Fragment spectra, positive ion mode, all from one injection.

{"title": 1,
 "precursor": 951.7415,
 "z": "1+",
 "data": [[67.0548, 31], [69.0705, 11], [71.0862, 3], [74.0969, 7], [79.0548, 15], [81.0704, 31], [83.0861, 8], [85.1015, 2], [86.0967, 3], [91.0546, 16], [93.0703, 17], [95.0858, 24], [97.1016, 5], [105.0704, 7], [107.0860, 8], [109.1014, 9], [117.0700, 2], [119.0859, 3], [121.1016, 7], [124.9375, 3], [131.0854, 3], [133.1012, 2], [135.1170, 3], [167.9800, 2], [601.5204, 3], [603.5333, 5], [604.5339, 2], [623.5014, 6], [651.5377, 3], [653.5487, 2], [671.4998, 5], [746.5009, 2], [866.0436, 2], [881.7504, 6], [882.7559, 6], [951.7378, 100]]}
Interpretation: Fragments with one fitting formula: 135.1170 C10H15+, 133.1012 C10H13+, 131.0854 C10H11+, 119.0859 C9H11+, 117.0700 C9H9+, 109.1014 C8H13+, 107.0860 C8H11+, 105.0704 C8H9+, 97.1016 C7H13+, 95.0858 C7H11+, 93.0703 C7H9+, 91.0546 C7H7+, 86.0967 C5H12N+, 85.1015 C6H13+, 83.0861 C6H11+, 81.0704 C6H9+, 79.0548 C6H7+, 74.0969 C4H12N+, 71.0862 C5H11+, 69.0705 C5H9+, 67.0548 C5H7+. tR 4.7 min.

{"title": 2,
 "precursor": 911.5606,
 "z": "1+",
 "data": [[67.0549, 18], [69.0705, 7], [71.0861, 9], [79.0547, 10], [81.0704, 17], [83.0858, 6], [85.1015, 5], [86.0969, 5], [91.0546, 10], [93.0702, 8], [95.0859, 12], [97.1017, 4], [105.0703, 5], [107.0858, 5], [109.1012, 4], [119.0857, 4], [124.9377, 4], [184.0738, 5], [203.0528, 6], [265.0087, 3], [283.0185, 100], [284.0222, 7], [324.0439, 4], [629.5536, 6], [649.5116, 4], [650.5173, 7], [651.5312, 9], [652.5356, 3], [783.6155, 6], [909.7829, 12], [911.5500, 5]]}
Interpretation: Best ion formula, uncertain: C47H85NaO13P+. tR 4.7 min.

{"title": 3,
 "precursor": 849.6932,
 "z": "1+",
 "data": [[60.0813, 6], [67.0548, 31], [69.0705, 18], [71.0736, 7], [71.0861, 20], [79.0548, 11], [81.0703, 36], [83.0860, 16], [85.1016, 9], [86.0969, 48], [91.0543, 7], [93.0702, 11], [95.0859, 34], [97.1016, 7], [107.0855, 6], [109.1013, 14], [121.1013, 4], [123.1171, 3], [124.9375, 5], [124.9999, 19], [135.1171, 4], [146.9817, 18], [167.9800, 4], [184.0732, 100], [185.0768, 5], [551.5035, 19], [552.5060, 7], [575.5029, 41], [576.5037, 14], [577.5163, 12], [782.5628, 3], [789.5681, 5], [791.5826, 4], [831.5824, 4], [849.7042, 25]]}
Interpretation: Fragments with one fitting formula: 109.1013 C8H13+, 107.0855 C8H11+, 97.1016 C7H13+, 95.0859 C7H11+, 93.0702 C7H9+, 91.0543 C7H7+, 86.0969 C5H12N+, 85.1016 C6H13+, 83.0860 C6H11+, 81.0703 C6H9+, 79.0548 C6H7+, 71.0861 C5H11+, 69.0705 C5H9+, 67.0548 C5H7+, 60.0813 C3H10N+. tR 4.9 min.

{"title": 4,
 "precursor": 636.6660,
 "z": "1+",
 "data": [[55.0550, 25, "C4H7+"], [57.0706, 23, "C4H9+"], [67.0548, 8, "C5H7+"], [69.0704, 19, "C5H9+"], [71.0860, 13, "C5H11+"], [81.0703, 8, "C6H9+"], [83.0860, 19, "C6H11+"], [88.0761, 4, "C4H10NO+"], [90.9769, 10], [95.0857, 10, "C7H11+"], [97.1014, 9, "C7H13+"], [109.1015, 3], [226.9502, 4], [264.2679, 3], [268.2996, 100, "C18H38N+"], [269.3026, 20], [286.3112, 14, "C18H40NO+"], [296.3311, 35, "C20H42N+"], [297.3324, 3], [340.3580, 8, "C22H46NO+"], [368.3884, 18, "C24H50NO+"], [618.6528, 32], [619.6553, 9], [636.6612, 13, "C42H86NO2+ (precursor)"]]}
Interpretation: [M+H]+ of C42H85NO2; a weak lead is N-[(2S,3R)-3-hydroxyoctadecan-2-yl]tetracosanamide, CCCCCCCCCCCCCCCCCCCCCCCC(=O)NC(C)C(O)CCCCCCCCCCCCCCC or something close to it. Estimated probability 0.57. tR 5.0 min.
Candidates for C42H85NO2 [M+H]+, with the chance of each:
0.57 N-[(2S,3R)-3-hydroxyoctadecan-2-yl]tetracosanamide, CCCCCCCCCCCCCCCCCCCCCCCC(=O)NC(C)C(O)CCCCCCCCCCCCCCC
0.08 N-(1-hydroxyoctadecan-2-yl)tetracosanamide, CCCCCCCCCCCCCCCCCCCCCCCC(=O)NC(CO)CCCCCCCCCCCCCCCC
0.35 none of these

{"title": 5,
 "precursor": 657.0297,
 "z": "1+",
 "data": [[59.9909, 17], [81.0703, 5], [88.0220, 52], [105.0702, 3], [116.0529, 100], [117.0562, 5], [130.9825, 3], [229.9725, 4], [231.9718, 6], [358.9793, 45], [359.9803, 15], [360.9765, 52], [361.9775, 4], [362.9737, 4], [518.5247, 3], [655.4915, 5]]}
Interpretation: Likely inorganic or metal-containing ion. Estimated probability 0.80. tR 5.3 min.

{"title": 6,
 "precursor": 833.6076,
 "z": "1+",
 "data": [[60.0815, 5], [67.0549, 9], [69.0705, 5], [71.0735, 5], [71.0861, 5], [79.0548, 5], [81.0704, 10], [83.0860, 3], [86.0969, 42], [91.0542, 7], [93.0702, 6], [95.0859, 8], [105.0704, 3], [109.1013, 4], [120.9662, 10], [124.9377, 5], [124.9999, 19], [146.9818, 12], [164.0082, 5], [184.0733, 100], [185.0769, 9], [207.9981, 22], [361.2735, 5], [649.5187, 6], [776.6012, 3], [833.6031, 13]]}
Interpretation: Fragments with one fitting formula: 95.0859 C7H11+, 93.0702 C7H9+, 91.0542 C7H7+, 86.0969 C5H12N+, 81.0704 C6H9+, 79.0548 C6H7+, 71.0861 C5H11+, 69.0705 C5H9+, 67.0549 C5H7+, 60.0815 C3H10N+. tR 5.4 min.

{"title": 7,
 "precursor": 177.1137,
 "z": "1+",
 "data": [[58.0658, 20, "C3H8N+"], [68.0502, 17, "C4H6N+"], [69.0452, 9, "C3H5N2+"], [82.0532, 15], [83.0608, 12, "C4H7N2+ loss of C5H6N2"], [88.0219, 20], [91.0547, 30, "C7H7+ loss of C2H6N4"], [93.0450, 16, "C5H5N2+ loss of C4H8N2"], [95.0607, 44, "C5H7N2+ loss of C4H6N2"], [96.0560, 12, "C4H6N3+ loss of C5H7N"], [97.0764, 9, "C5H9N2+ loss of C4H4N2"], [105.0702, 14], [109.0763, 14, "C6H9N2+ loss of C3H4N2"], [110.0715, 19, "C5H8N3+ loss of C4H5N"], [119.0493, 37], [120.0557, 9, "C6H6N3+ loss of C3H7N"], [122.0713, 12, "C6H8N3+ loss of C3H5N"], [132.0808, 12], [134.0712, 36, "C7H8N3+ loss of C2H5N"], [135.0667, 22, "C6H7N4+ loss of C3H6"], [135.0791, 25, "C7H9N3+•"], [135.0916, 16, "C8H11N2+ loss of CH2N2"], [136.0482, 100], [136.0748, 19, "C6H8N4+•"], [136.0869, 61, "C7H10N3+ loss of C2H3N"], [137.0457, 10], [137.0822, 82, "C6H9N4+ loss of C3H4"], [137.0943, 12, "C7H11N3+•"], [148.0870, 9, "C8H10N3+ loss of CH3N"], [149.0823, 13, "C7H9N4+ loss of C2H4"], [150.1025, 11, "C8H12N3+ loss of HCN"], [160.0757, 26], [161.0824, 15, "C8H9N4+ loss of CH4"], [175.0974, 18], [175.1236, 9], [177.1138, 69, "C9H13N4+ (precursor)"]]}
Interpretation: The ion is C9H13N4+. Estimated probability 0.99. tR 5.4 min.

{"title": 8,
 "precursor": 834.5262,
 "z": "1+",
 "data": [[60.0814, 6, "C3H10N+"], [67.0548, 21, "C5H7+"], [69.0705, 12, "C5H9+"], [71.0735, 12], [71.0861, 10, "C5H11+"], [79.0548, 13, "C6H7+"], [81.0703, 17, "C6H9+"], [83.0860, 8, "C6H11+"], [85.1015, 5, "C6H13+"], [86.0968, 71, "C5H12N+"], [91.0546, 12, "C7H7+"], [93.0703, 10, "C7H9+"], [95.0860, 16, "C7H11+"], [97.1017, 5, "C7H13+"], [105.0700, 6, "C8H9+"], [107.0857, 5, "C8H11+"], [109.1013, 6, "C8H13+"], [110.0215, 5, "C3H5NNaO2+"], [119.0856, 5, "C9H11+"], [120.9661, 25], [124.9374, 11], [124.9999, 22], [142.9484, 5], [146.9816, 33, "C2H5NaO4P+"], [164.0083, 7, "C2H8NNaO4P+"], [184.0732, 100], [185.0769, 7], [207.9980, 53, "C3H8NNaO6P+"], [361.2737, 6, "C23H37O3+"], [463.2196, 7], [474.3658, 4], [649.5123, 9], [651.5290, 11], [652.6072, 7], [747.4907, 5], [776.5984, 8]]}
Interpretation: Best ion formula, uncertain: C44H78NNaO10P+. Likely class: Glycerophospholipids. This ion alone may not settle the call. Estimated probability 0.88. tR 5.5 min.

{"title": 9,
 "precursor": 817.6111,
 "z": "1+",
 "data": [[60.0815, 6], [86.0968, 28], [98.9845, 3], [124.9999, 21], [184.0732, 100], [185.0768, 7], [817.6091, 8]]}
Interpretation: Fragments with one fitting formula: 86.0968 C5H12N+, 60.0815 C3H10N+. tR 5.5 min.

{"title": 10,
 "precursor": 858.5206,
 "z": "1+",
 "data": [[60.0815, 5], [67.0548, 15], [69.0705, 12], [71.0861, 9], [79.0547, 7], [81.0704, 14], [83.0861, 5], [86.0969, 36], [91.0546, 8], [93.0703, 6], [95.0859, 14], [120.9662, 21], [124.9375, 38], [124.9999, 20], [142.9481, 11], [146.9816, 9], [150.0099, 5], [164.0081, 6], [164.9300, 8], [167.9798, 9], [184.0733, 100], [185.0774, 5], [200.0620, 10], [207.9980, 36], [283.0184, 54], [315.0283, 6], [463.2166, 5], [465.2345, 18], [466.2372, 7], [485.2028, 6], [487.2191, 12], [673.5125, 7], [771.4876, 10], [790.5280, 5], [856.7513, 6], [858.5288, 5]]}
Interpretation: Fragments with one fitting formula: 95.0859 C7H11+, 93.0703 C7H9+, 91.0546 C7H7+, 86.0969 C5H12N+, 83.0861 C6H11+, 81.0704 C6H9+, 79.0547 C6H7+, 71.0861 C5H11+, 69.0705 C5H9+, 67.0548 C5H7+. tR 5.6 min.

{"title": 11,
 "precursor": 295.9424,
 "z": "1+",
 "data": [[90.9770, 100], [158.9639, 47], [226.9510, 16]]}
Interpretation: Likely inorganic or metal-containing ion. Estimated probability 0.80. tR 5.7 min.

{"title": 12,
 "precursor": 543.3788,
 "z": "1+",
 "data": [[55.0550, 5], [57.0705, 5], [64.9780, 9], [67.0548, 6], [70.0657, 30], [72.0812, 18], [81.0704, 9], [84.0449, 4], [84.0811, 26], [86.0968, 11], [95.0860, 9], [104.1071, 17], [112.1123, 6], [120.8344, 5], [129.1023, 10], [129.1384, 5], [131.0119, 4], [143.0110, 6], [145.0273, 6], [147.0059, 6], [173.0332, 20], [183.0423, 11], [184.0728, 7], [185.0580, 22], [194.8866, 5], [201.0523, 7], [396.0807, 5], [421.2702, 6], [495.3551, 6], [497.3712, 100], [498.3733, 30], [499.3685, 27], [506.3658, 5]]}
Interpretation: Fragments with one fitting formula: 129.1023 C6H13N2O+, 112.1123 C7H14N+, 104.1071 C5H14NO+, 95.0860 C7H11+, 86.0968 C5H12N+, 84.0811 C5H10N+, 81.0704 C6H9+, 72.0812 C4H10N+, 70.0657 C4H8N+, 67.0548 C5H7+, 57.0705 C4H9+. tR 5.9 min.

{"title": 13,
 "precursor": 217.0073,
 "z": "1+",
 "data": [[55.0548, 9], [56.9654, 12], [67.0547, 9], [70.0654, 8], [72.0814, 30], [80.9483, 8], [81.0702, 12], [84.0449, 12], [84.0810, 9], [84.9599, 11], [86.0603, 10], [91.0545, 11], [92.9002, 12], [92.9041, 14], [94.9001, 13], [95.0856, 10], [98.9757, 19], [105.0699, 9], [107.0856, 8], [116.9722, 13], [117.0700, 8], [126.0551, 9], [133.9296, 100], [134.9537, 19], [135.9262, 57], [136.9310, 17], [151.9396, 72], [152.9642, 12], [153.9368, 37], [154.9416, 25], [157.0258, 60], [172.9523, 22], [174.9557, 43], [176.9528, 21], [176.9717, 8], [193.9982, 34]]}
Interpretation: Likely inorganic or metal-containing ion. This scan alone may not settle the call. Estimated probability 0.78. tR 5.9 min.

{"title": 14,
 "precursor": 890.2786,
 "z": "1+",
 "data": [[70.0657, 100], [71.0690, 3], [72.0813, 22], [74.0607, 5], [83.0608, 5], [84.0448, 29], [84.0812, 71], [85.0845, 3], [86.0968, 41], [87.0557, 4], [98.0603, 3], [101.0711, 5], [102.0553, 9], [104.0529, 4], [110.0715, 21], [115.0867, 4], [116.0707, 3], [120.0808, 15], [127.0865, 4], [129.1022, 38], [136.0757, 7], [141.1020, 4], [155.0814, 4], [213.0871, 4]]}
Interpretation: Fragments with one fitting formula: 136.0757 C8H10NO+, 129.1022 C6H13N2O+, 120.0808 C8H10N+, 110.0715 C5H8N3+, 102.0553 C4H8NO2+, 86.0968 C5H12N+, 84.0812 C5H10N+, 84.0448 C4H6NO+, 83.0608 C4H7N2+, 74.0607 C3H8NO+, 72.0813 C4H10N+, 70.0657 C4H8N+. tR 6.1 min.

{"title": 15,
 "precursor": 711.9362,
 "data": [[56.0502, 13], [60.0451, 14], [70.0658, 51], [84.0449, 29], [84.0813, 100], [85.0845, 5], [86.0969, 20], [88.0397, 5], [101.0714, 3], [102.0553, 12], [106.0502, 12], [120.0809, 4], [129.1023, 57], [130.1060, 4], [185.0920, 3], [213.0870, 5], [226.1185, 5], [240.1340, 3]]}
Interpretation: Fragments with one fitting formula: 129.1023 C6H13N2O+, 106.0502 C3H8NO3+, 102.0553 C4H8NO2+, 86.0969 C5H12N+, 84.0813 C5H10N+, 84.0449 C4H6NO+, 70.0658 C4H8N+. tR 6.2 min.

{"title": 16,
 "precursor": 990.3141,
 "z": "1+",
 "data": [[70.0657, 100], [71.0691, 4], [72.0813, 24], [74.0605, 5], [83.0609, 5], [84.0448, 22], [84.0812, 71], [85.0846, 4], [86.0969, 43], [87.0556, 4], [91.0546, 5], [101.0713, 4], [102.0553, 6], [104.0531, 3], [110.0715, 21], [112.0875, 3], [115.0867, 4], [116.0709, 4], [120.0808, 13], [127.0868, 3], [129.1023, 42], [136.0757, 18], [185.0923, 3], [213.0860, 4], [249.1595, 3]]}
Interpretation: Fragments with one fitting formula: 136.0757 C8H10NO+, 129.1023 C6H13N2O+, 120.0808 C8H10N+, 110.0715 C5H8N3+, 102.0553 C4H8NO2+, 91.0546 C7H7+, 86.0969 C5H12N+, 84.0812 C5H10N+, 84.0448 C4H6NO+, 74.0605 C3H8NO+, 72.0813 C4H10N+, 70.0657 C4H8N+. tR 6.2 min.

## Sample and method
MS platform: Q Exactive Plus
Method: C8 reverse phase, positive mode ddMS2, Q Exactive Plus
Run type: blank
Project: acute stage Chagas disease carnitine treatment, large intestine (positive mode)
